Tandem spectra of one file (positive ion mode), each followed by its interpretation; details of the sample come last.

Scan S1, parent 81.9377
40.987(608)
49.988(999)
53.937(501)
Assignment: Reads as inorganic or metal-containing ion. Confidence 0.80.

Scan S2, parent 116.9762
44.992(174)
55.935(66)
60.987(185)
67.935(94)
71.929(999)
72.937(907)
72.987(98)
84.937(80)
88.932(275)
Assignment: Reads as inorganic or metal-containing ion. Confidence 0.80.

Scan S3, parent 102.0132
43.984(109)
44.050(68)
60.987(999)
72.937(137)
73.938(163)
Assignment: Reads as inorganic or metal-containing ion. Confidence 0.80.

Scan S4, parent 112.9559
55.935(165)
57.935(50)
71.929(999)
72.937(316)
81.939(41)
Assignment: Reads as inorganic or metal-containing ion. Confidence 0.80.

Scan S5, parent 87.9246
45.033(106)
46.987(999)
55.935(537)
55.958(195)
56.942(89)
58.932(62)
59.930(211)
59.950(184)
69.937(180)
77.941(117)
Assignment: Reads as inorganic or metal-containing ion. Confidence 0.80.

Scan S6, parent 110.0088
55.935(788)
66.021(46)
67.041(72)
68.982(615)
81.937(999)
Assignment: Reads as inorganic or metal-containing ion. Confidence 0.80.

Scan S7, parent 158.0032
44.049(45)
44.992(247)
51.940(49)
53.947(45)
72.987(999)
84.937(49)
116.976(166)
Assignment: Reads as inorganic or metal-containing ion. Confidence 0.80.

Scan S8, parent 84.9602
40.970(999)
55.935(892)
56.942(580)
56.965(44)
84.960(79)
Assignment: Reads as inorganic or metal-containing ion. Confidence 0.80.

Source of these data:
Species: Homo sapiens
MS platform: 6545 Q-TOF LC/MS
Dose: 40 uL injection
Study: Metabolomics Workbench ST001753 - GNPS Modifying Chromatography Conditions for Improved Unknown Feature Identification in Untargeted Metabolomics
Keywords: GNPS
